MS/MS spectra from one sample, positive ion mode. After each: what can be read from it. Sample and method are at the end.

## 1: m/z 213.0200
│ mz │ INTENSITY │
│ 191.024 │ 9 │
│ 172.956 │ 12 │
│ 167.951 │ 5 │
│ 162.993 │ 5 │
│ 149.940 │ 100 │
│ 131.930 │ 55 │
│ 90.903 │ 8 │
Likely inorganic or metal-containing ion. Estimated probability 0.80. Eluted at 463 s.

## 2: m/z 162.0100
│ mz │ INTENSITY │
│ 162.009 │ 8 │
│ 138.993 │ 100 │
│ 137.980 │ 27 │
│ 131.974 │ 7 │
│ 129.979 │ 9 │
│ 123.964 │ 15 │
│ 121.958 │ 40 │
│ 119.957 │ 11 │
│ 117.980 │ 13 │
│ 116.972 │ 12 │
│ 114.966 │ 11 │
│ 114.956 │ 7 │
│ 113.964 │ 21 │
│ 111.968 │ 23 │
Likely inorganic or metal-containing ion. Estimated probability 0.65. Eluted at 463 s.

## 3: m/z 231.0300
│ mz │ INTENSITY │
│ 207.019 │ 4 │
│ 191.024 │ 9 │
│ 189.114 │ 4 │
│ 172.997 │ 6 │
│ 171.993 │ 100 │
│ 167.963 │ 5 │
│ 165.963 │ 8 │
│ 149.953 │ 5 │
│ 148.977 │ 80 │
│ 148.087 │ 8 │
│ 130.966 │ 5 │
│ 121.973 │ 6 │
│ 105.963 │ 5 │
Likely iron adduct ion: FeC6H13N3O3+. Estimated probability 0.72. Eluted at 463 s.

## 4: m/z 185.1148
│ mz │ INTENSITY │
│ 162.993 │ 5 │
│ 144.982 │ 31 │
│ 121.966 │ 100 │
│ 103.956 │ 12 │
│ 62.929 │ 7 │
Likely inorganic or metal-containing ion. Estimated probability 0.80. Eluted at 460 s.

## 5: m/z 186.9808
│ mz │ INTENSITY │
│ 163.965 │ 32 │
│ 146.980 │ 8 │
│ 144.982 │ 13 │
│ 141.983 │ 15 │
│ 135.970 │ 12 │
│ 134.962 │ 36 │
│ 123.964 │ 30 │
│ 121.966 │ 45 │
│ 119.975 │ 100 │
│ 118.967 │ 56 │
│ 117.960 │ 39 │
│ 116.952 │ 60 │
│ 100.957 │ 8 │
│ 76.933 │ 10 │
Likely inorganic or metal-containing ion. Estimated probability 0.80. Eluted at 464 s.

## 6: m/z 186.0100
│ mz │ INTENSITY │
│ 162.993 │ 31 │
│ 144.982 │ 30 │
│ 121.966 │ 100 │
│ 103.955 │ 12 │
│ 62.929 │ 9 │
Likely inorganic or metal-containing ion. Estimated probability 0.80. Eluted at 461 s.

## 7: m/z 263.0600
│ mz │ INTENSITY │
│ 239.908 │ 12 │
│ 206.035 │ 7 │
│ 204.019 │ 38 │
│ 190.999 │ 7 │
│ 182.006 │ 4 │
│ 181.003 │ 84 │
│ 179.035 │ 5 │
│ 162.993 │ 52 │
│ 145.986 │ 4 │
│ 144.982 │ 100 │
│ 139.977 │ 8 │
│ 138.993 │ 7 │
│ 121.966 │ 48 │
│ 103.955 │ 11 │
Likely iron adduct ion: FeC12H17NO2+. Estimated probability 0.78. Eluted at 462 s.

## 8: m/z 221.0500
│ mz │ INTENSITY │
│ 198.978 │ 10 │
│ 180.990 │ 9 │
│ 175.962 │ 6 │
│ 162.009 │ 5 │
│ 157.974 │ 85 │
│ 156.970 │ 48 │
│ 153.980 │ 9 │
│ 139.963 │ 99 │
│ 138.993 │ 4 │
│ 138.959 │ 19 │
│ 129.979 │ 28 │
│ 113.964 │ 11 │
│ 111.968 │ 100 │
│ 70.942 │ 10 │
Likely inorganic or metal-containing ion. Estimated probability 0.80. Eluted at 463 s.

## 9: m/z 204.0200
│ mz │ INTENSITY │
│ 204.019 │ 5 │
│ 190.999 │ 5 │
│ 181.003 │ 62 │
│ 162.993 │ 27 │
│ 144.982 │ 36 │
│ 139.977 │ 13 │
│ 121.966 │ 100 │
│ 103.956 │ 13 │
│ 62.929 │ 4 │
Likely metal adduct ion. Estimated probability 0.71. Eluted at 460 s.

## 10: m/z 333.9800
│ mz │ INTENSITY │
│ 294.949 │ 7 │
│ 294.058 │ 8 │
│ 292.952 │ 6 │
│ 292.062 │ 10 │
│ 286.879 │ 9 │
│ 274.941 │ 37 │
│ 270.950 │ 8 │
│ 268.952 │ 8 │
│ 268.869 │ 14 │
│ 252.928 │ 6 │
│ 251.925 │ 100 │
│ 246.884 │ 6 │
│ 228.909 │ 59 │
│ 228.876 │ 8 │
Likely inorganic or metal-containing ion. Estimated probability 0.80. Eluted at 463 s.

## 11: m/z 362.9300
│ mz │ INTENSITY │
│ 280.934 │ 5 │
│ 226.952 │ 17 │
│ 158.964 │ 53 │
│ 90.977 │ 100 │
Likely salt cluster ion: C2H9O10SNa6+. Estimated probability 0.97. Eluted at 462 s.

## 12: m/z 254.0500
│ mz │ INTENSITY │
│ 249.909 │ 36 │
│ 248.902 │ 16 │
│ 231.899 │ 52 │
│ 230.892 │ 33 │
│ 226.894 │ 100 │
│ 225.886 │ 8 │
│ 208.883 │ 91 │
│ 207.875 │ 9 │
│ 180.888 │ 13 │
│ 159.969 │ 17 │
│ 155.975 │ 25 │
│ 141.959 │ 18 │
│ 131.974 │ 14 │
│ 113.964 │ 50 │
Likely inorganic or metal-containing ion. Estimated probability 0.80. Eluted at 464 s.

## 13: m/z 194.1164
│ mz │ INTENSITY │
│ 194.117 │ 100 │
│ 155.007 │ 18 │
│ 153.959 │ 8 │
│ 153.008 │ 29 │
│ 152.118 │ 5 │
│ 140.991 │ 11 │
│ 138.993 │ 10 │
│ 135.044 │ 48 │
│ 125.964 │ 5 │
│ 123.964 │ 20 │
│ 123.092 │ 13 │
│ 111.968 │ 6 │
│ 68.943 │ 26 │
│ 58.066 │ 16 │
Likely formula C11H15NO2 ([M+H]+, ion C11H16NO2+). Eluted at 462 s.

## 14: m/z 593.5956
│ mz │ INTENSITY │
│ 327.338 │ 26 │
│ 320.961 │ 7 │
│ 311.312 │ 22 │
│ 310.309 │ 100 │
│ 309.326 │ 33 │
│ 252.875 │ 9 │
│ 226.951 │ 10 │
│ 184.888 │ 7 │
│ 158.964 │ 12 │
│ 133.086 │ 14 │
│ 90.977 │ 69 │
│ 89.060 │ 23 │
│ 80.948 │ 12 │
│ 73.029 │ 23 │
Tentatively CCCCCCCCCCCCCCCCCC(=O)NCCNC(=O)CCCCCCCCCCCCCCCCC or a related isomer (C38H76N2O2, [M+H]+). Estimated probability 0.66. Eluted at 461 s.
Peak formulas, by exact mass: 73.029 = C3H5O2+; 309.326 = C20H41N2+; 310.309 = C20H40NO+; 327.338 = C20H43N2O+
Structure candidates for C38H76N2O2 [M+H]+, most likely first: CCCCCCCCCCCCCCCCCC(=O)NCCNC(=O)CCCCCCCCCCCCCCCCC (66%); other (34%)

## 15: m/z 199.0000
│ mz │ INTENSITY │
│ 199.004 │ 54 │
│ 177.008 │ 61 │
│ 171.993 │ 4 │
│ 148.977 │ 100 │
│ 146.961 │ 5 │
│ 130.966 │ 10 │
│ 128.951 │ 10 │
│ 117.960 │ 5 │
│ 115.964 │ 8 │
Likely inorganic or metal-containing ion. Estimated probability 0.80. Eluted at 463 s.

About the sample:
Organism: Rattus norvegicus
Acquired on: Q Exactive
Study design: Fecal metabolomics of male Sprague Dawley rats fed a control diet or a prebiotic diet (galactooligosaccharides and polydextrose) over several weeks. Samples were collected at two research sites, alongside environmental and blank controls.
Sample metadata: material: feces
Data set: ONR RatStudy
